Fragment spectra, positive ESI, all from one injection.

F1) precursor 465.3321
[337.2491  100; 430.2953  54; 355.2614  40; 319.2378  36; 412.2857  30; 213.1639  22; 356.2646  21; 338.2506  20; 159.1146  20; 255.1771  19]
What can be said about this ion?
[M+NH4]+ of C26H41NO5; a weak lead is 7-oxo-glycolithocholate, CC(CCC(=O)NCC(=O)O)C1CCC2C3C(=O)CC4CC(O)CCC4(C)C3CCC12C or something close to it. Class: Steroids and steroid derivatives. Retention 5.5 min.
Annotated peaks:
  m/z 159.1146 C12H15+
  m/z 213.1639 C16H21+
  m/z 355.2614 C24H35O2+
  m/z 430.2953 C26H40NO4+ (loss of H2O + NH3)
Possible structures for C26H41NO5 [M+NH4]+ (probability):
  0.33 7-oxo-glycolithocholate, CC(CCC(=O)NCC(=O)O)C1CCC2C3C(=O)CC4CC(O)CCC4(C)C3CCC12C
  0.67 other

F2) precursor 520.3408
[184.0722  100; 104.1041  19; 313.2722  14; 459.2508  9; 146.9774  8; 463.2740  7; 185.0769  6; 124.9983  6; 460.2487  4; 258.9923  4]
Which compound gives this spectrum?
Likely formula C26H50NO7P ([M+H]+, ion C26H51NO7P+). Class: Glycerophospholipids. Retention 5.8 min.
Annotated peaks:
  m/z 124.9983 C2H6O4P+
  m/z 184.0722 C5H15NO4P+
  m/z 313.2722 C19H37O3+
  m/z 463.2740 C23H44O7P+ (loss of C3H7N)

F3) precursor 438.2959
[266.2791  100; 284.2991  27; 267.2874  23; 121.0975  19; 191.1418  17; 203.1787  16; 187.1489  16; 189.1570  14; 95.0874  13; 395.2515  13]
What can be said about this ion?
Tentative composition C21H45NO6P+. This scan alone may not settle the call. Retention 5.9 min.

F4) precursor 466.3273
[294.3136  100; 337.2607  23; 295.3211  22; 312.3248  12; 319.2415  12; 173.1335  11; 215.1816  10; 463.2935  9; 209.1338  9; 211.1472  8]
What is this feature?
Tentative composition C23H49NO6P+. Class: Glycerophospholipids. Retention 6.5 min.
Annotated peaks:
  m/z 211.1472 C16H19+
  m/z 294.3136 C20H40N+
  m/z 312.3248 C20H42NO+

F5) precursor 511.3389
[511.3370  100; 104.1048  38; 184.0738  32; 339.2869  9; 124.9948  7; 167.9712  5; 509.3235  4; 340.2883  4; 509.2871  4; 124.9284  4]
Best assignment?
Low-mass fragments fit 104.1048 C5H14NO+. Possible markers: 104.1048 (choline). No formula scored well. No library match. Retention 6.6 min.

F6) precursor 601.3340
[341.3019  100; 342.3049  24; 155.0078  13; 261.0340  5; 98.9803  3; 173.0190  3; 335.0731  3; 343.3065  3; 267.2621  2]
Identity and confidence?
Likely the lipid LPI 18:0 (C27H53O12P, [M+H]+). Retention 6.6 min.
Annotated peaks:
  m/z 155.0078 C3H8O5P+
  m/z 261.0340 C6H14O9P+
  m/z 341.3019 C21H41O3+

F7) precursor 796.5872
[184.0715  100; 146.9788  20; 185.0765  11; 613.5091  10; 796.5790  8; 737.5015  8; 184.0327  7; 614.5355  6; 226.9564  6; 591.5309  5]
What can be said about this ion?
Likely formula C45H82NO8P ([M+H]+, ion C45H83NO8P+). Class: Glycerophospholipids. Retention 7.8 min.
Annotated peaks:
  m/z 184.0715 C5H15NO4P+
  m/z 591.5309 C38H71O4+
  m/z 737.5015 C42H74O8P+ (loss of C3H9N)
  m/z 796.5790 C45H83NO8P+ precursor

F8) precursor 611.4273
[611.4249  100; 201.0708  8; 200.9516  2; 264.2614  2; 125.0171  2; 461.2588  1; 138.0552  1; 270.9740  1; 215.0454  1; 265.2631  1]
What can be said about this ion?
Tentative composition C36H60NaO6+. This scan alone may not settle the call. Retention 7.9 min.
Annotated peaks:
  m/z 201.0708 C7H14NaO5+
  m/z 611.4249 C36H60NaO6+ precursor

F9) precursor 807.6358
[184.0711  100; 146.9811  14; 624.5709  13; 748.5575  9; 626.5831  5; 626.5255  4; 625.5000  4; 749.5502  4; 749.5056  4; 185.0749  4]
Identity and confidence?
Tentative composition C45H89N2NaO6P+. Retention 8.4 min.
Annotated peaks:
  m/z 146.9811 C2H5NaO4P+
  m/z 748.5575 C42H80NNaO6P+ (loss of C3H9N)
  m/z 749.5502 C41H79N2NaO6P+ (loss of C4H10)

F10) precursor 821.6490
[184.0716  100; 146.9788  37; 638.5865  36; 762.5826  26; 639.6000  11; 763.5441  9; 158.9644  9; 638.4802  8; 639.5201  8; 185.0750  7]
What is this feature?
Tentative composition C48H90N2O6P+. Retention 8.4 min.
Annotated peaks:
  m/z 184.0716 C5H15NO4P+
  m/z 638.4802 C37H69NO5P+

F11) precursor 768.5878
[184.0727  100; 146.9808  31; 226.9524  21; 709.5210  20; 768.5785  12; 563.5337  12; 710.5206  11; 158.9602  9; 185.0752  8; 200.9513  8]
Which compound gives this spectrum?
Tentative composition C44H83NO7P+. Retention 8.5 min.
Annotated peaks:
  m/z 563.5337 C37H71O3+
  m/z 768.5785 C44H83NO7P+ precursor

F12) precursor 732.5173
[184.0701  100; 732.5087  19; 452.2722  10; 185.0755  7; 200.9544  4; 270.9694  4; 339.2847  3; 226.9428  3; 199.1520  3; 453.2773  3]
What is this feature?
Tentative composition C39H75NO9P+. This scan alone may not settle the call. Retention 8.5 min.
Annotated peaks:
  m/z 184.0701 C5H15NO4P+
  m/z 452.2722 C21H43NO7P+
  m/z 732.5087 C39H75NO9P+ precursor

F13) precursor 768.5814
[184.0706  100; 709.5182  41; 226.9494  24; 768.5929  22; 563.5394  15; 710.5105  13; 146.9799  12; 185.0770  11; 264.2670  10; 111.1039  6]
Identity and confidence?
Tentative composition C42H84NNaO7P+. This scan alone may not settle the call. Retention 8.5 min.
Annotated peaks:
  m/z 146.9799 C2H5NaO4P+
  m/z 185.0770 C7H14NaO4+
  m/z 264.2670 C18H34N+
  m/z 563.5394 C37H71O3+
  m/z 710.5105 C38H74NNaO7P+ (loss of C4H10)

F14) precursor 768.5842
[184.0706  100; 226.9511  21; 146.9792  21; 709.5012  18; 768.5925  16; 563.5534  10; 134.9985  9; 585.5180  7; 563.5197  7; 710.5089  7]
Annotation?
Tentative composition C44H83NO7P+. Retention 8.6 min.
Annotated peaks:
  m/z 184.0706 C5H15NO4P+
  m/z 563.5534 C41H71+
  m/z 585.5180 C39H69O3+
  m/z 710.5089 C40H73NO7P+ (loss of C4H10)
  m/z 768.5925 C44H83NO7P+ precursor

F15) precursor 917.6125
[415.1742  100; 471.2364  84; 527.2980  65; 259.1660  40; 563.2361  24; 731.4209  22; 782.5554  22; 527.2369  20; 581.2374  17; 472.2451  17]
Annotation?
[M+H]+ of C56H84O10; best candidate, uncertain: CC(C)(C)c1cc(CCC(=O)OCC(CO)(COC(=O)CCc2cc(C(C)(C)C)c(O)c(C(C)(C)C)c2)COC(=O)CCc2cc(C(C)(C)C)c(O)c(C(C)(C)C)c2)cc(C(C)(C)C)c1O. This scan alone may not settle the call. Retention 8.6 min.
Annotated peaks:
  m/z 259.1660 C17H23O2+
  m/z 415.1742 C23H27O7+
  m/z 471.2364 C27H35O7+
  m/z 527.2980 C31H43O7+
  m/z 581.2374 C32H37O10+
Possible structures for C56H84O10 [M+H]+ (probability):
  0.68 CC(C)(C)c1cc(CCC(=O)OCC(CO)(COC(=O)CCc2cc(C(C)(C)C)c(O)c(C(C)(C)C)c2)COC(=O)CCc2cc(C(C)(C)C)c(O)c(C(C)(C)C)c2)cc(C(C)(C)C)c1O
  0.32 other

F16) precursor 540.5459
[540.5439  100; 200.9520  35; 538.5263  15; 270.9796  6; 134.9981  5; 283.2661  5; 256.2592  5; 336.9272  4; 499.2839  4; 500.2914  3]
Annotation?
Reads as inorganic or metal-containing ion. This scan alone may not settle the call. Retention 8.7 min.

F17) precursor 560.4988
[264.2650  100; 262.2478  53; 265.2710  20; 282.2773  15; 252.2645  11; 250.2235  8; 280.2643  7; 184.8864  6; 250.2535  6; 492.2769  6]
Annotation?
Likely the lipid Cer 34:1;O2 (C34H67NO3, [M+Na]+). Another ion of the same compound would help confirm this. Retention 8.8 min.
Annotated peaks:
  m/z 252.2645 C17H34N+
  m/z 262.2478 C16H33NNa+
  m/z 282.2773 C18H36NO+

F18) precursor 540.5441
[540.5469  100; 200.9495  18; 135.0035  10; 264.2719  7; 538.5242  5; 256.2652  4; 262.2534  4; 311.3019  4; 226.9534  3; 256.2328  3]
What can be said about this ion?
Reads as inorganic or metal-containing ion. This scan alone may not settle the call. Retention 8.8 min.

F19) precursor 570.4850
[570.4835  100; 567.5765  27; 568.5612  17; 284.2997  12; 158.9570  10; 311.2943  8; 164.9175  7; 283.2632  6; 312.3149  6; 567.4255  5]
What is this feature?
Tentative composition C35H65NNaO3+. Another ion of the same compound would help confirm this. Retention 8.9 min.

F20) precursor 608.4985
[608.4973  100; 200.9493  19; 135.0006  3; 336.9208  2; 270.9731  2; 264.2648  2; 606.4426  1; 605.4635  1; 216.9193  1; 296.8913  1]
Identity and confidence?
Composition C38H67NNaO3+; not identified further. Another ion of the same compound would help confirm this. Retention 9.0 min.

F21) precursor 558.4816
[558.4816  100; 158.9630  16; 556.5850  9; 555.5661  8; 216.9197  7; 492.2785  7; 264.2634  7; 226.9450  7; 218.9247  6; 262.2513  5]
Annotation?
Tentative composition C36H64NO3+. This scan alone may not settle the call. Retention 9.0 min.

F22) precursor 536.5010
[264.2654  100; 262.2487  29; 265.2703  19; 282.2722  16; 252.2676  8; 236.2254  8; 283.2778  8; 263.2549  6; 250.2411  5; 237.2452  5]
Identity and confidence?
Likely formula C34H65NO3 ([M+H]+, ion C34H66NO3+). Class: Sphingolipids. This scan alone may not settle the call. Retention 9.0 min.
Annotated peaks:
  m/z 252.2676 C17H34N+
  m/z 262.2487 C18H32N+
  m/z 264.2654 C18H34N+

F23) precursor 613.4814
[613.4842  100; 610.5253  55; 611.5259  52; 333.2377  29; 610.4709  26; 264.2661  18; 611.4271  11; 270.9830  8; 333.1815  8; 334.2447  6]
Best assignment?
Tentative composition C39H65O5+. This scan alone may not settle the call. Some main peaks are unassigned, so the spectrum may be mixed. Retention 9.2 min.

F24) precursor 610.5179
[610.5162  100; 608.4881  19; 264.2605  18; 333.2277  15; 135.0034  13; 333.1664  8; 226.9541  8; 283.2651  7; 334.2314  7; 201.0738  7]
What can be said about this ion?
Tentative composition C38H69NNaO3+. Another ion of the same compound would help confirm this. Retention 9.2 min.

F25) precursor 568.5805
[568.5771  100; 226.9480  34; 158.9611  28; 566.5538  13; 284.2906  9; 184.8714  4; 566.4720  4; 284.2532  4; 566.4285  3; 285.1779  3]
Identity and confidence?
Reads as inorganic or metal-containing ion. Retention 9.3 min.

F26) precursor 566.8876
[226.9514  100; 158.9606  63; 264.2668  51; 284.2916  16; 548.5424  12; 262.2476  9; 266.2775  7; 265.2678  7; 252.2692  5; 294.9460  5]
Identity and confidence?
Reads as inorganic or metal-containing ion. This scan alone may not settle the call. Retention 9.6 min.

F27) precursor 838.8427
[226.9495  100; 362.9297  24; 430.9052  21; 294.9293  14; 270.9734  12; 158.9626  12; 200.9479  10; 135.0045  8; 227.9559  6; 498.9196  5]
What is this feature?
Probably not a sample metabolite as such: salt cluster ion, C12H8O20F6Na11+. Retention 9.7 min.

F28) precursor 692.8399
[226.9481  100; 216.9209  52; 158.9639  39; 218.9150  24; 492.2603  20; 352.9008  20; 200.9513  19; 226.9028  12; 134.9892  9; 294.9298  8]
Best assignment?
Reads as inorganic or metal-containing ion. Retention 9.8 min.

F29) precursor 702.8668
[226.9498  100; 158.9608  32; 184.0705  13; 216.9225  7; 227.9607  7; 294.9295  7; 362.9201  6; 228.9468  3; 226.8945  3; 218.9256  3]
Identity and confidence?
Probably not a sample metabolite as such: salt cluster ion, C10O10F15Na6+. Retention 9.8 min.

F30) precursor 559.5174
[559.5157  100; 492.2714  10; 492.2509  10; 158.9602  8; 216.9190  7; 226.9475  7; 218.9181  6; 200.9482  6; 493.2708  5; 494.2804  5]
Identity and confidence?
Reads as inorganic or metal-containing ion. This scan alone may not settle the call. Retention 9.8 min.

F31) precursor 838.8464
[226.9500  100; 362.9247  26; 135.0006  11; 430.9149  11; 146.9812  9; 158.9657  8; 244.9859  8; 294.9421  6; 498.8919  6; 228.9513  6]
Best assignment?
Probably not a sample metabolite as such: salt cluster ion, C12H8O20F6Na11+. Retention 9.8 min.

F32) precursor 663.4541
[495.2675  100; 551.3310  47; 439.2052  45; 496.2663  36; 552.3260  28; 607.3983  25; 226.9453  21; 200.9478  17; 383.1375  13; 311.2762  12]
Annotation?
Tentative composition C42H64O4P+. This scan alone may not settle the call. Retention 9.9 min.

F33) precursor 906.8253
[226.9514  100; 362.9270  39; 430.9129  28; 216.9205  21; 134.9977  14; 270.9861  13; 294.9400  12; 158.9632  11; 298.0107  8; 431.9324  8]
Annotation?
Probably not a sample metabolite as such: salt cluster ion, C13H13O26Na14+. This scan alone may not settle the call. Retention 10.0 min.

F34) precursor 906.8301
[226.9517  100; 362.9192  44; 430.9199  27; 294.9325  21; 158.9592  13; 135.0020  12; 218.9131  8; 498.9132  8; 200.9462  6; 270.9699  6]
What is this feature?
Probably not a sample metabolite as such: salt cluster ion, C13H13O26Na14+. This scan alone may not settle the call. Retention 10.0 min.

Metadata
Source given for the study: animalia
Mass spectrometer: maXis
Preparation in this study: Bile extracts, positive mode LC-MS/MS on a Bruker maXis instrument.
Method: positive mode LC-MS/MS, maXis
Material: bile
Dataset: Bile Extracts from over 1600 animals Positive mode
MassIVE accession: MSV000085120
